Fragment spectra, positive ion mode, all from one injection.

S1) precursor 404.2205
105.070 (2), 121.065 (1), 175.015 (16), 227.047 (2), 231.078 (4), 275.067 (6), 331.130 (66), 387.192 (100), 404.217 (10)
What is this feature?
Reads as metal adduct ion. RT 0.8 min.

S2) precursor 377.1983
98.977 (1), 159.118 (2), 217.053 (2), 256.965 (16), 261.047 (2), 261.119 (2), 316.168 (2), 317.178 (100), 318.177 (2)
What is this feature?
Candidate ion formulas, none certain: C20H30N2O3P+ 0.15. Precursor loses C2H4O2 to 317.178. RT 1.5 min.

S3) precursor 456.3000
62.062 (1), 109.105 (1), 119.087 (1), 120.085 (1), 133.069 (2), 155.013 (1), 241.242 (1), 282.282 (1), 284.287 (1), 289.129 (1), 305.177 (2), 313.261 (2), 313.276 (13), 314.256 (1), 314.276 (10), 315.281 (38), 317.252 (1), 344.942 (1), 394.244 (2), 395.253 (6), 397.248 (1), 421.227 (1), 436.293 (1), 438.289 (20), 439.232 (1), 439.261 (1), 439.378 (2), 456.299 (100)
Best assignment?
Tentative composition C21H45NO7P+. What was isolated is the M+2 isotope of that ion. RT 1.8 min.

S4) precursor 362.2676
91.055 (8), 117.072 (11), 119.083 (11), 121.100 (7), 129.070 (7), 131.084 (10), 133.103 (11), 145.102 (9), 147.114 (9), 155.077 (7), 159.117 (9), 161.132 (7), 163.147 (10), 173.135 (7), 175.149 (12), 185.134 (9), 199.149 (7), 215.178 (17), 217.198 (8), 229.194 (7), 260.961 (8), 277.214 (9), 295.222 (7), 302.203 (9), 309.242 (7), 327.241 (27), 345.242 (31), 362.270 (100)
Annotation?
Ion formula C22H36NO3+; adduct and structure open. This scan alone may not settle the call. RT 1.5 min.

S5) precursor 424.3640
89.060 (14), 133.085 (19), 151.095 (2), 177.112 (6), 195.123 (3), 239.149 (98, C10H23O6+ (C12H27N lost)), 389.325 (1), 407.336 (50, C22H47O6+ (NH3 lost)), 424.362 (100, C22H50NO6+ (precursor))
What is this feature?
Likely Laureth-5, CCCCCCCCCCCCOCCOCCOCCOCCOCCO or a close isomer (C22H46O6, [M+NH4]+). Class: Organooxygen compounds. RT 1.7 min.
Chance of each structure for C22H46O6 [M+NH4]+: Laureth-5, CCCCCCCCCCCCOCCOCCOCCOCCOCCO (78%); CCCCCCCCCCC(C)OCCOCCOCCOCCOCCO (4%); not listed (18%)

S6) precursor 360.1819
77.041 (1), 105.033 (18, C7H5O+), 163.076 (100, C10H11O2+ (C10H15NO3 lost)), 240.987 (2), 279.200 (1), 301.137 (3), 325.236 (1), 343.154 (24, C20H23O5+ (NH3 lost)), 343.222 (2), 360.180 (9, C20H26NO5+ (precursor))
What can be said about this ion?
[M+NH4]+ of C20H22O5; a weak lead is Di(propylene glycol) dibenzoate, CC(COCC(C)OC(=O)c1ccccc1)OC(=O)c1ccccc1 or something close to it. RT 1.0 min.
Chance of each structure for C20H22O5 [M+NH4]+: Di(propylene glycol) dibenzoate, CC(COCC(C)OC(=O)c1ccccc1)OC(=O)c1ccccc1 (40%); 3-(3-benzoyloxypropoxy)propyl benzoate, O=C(OCCCOCCCOC(=O)c1ccccc1)c1ccccc1 (8%); 2-(2-benzoyloxypropoxy)propyl benzoate, CC(COC(=O)c1ccccc1)OCC(C)OC(=O)c1ccccc1 (4%); 2-(1-benzoyloxypropan-2-yloxy)propyl benzoate, CC(COC(=O)c1ccccc1)OC(C)COC(=O)c1ccccc1 (3%); not listed (45%)

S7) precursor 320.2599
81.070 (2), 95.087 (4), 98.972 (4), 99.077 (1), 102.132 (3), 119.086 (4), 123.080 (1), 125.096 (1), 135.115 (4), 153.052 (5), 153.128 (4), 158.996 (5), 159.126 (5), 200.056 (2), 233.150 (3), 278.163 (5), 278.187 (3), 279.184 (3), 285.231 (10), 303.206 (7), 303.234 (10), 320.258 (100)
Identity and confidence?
Tentative composition C20H34NO2+. This scan alone may not settle the call. RT 1.5 min.

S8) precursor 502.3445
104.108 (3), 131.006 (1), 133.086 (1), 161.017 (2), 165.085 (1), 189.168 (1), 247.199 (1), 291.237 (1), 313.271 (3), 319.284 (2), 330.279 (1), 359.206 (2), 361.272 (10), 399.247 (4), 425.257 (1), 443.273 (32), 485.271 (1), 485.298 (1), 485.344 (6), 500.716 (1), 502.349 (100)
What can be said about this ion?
Precursor loses C3H9N to 443.273. Small ions: 104.108 C5H14NO+. RT 1.6 min.

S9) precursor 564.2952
104.110 (2), 111.053 (1), 119.086 (31, C9H11+), 120.093 (1), 129.052 (1), 133.066 (2), 133.093 (1), 251.148 (1), 268.262 (8, C17H34NO+), 279.124 (11, C15H19O5+), 286.281 (4), 397.189 (1), 397.226 (2), 413.191 (10), 413.212 (3), 427.182 (3), 444.218 (2), 478.322 (6), 482.741 (4), 497.343 (3), 504.228 (3), 506.360 (2), 534.296 (8), 534.785 (2), 547.217 (1), 547.266 (100, C33H39O7+ (NH3 lost)), 547.308 (5), 564.293 (79, C33H42NO7+ (precursor))
What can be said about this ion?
Tentative composition C33H42NO7+. RT 1.6 min.

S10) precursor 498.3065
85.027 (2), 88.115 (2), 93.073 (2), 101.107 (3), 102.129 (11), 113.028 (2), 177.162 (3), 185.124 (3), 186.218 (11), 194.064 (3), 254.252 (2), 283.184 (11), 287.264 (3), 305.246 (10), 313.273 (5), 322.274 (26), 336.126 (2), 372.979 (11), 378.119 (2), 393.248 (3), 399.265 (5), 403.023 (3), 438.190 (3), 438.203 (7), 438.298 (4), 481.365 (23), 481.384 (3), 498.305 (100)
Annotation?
Precursor loses C6H8O6 to 322.274. Small ions: 102.129 C6H16N+, 101.107 C5H13N2+. RT 1.1 min.

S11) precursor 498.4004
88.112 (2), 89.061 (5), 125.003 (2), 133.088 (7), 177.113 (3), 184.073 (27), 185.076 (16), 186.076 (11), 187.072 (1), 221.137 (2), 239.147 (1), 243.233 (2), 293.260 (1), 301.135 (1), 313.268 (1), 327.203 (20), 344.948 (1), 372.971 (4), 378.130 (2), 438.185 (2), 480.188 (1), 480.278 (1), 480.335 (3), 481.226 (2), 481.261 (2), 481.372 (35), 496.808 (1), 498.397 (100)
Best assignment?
Small ions: 89.061 C4H9O2+, 88.112 C5H14N+. Commonly read as 89.061 (polyethylene glycol unit), though other structures fit. RT 1.4 min.

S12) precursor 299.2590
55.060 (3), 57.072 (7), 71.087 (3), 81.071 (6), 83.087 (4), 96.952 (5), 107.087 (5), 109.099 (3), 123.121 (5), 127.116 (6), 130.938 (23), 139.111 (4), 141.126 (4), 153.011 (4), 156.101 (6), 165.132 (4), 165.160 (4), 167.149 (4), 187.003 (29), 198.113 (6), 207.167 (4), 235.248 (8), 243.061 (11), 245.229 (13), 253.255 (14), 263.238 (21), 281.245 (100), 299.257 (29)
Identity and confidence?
Tentative composition C18H35O3+. This scan alone may not settle the call. RT 1.1 min.

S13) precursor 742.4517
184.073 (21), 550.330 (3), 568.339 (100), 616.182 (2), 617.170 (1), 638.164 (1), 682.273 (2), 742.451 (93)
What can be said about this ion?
Candidate ion formulas, none certain: C42H64NO10+ 0.08. RT 1.2 min.

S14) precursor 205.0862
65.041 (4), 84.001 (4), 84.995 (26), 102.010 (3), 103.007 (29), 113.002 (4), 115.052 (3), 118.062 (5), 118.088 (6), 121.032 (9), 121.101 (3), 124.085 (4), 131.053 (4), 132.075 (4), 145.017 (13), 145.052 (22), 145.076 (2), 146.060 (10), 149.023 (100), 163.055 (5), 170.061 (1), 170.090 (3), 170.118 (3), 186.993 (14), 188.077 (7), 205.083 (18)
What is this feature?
[M+H-H2O]+ of C12H14O4; best candidate, uncertain: Monobutyl phthalate, CCCCOC(=O)c1ccccc1C(=O)O. RT 1.1 min.

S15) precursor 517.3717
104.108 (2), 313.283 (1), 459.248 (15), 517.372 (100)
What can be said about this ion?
Ion formula C26H54NaO8+; adduct and structure open. Another ion of the same compound would help confirm this. RT 1.6 min.

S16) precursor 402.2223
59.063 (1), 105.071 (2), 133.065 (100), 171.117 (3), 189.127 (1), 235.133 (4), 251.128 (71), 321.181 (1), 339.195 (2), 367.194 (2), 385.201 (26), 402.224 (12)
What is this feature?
Candidate ion formulas, none certain: C18H32N3O7+ 0.24. RT 0.9 min.

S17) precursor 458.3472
71.089 (2), 89.061 (4), 121.067 (5), 133.081 (2), 133.085 (1), 147.076 (3), 165.092 (9, C10H13O2+), 183.095 (1), 209.116 (2), 227.130 (3), 247.206 (10, C17H27O+), 271.239 (2), 291.230 (5), 297.293 (4), 315.179 (41, C16H27O6+ (C9H21N lost)), 378.365 (2), 391.316 (2), 397.299 (2), 399.177 (2), 400.337 (5), 405.249 (2), 423.315 (1), 423.350 (2), 441.162 (2), 441.207 (2), 441.239 (2), 441.319 (79, C25H45O6+ (NH3 lost)), 458.348 (100, C25H48NO6+ (precursor))
Which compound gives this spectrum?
Tentative composition C25H48NO6+. This spectrum alone may not be enough to confirm it. RT 1.5 min.
Chance of each structure for C25H44O6 [M+NH4]+: CCCCCCCCCc1ccc(OCCOCCOCCOCCOCCO)cc1 (12%); not listed (88%)

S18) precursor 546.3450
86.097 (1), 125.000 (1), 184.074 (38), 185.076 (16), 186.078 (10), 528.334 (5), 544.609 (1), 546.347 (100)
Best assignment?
Likely the lipid LPC 20:4 (C28H50NO7P, [M+H]+). What was isolated is the M+2 isotope of that ion. RT 1.2 min.

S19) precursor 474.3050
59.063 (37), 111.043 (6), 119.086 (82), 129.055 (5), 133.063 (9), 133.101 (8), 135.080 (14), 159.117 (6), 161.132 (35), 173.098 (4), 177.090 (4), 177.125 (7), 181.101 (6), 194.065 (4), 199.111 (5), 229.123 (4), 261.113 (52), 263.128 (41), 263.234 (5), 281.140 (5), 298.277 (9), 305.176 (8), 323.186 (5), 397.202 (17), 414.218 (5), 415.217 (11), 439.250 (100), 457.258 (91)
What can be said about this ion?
Small ions: 161.132 C12H17+, 159.117 C12H15+, 133.101 C10H13+, 119.086 C9H11+. RT 1.1 min.

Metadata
Study design: Untargeted lipidomics compares hepatic lipid profiles of wild type and knockout mice fed a high fat diet for 10 weeks. Each sample pooled liver tissue from three mice of the same group.
Method: QTOF positive mode
Run type: pooled QC
Study: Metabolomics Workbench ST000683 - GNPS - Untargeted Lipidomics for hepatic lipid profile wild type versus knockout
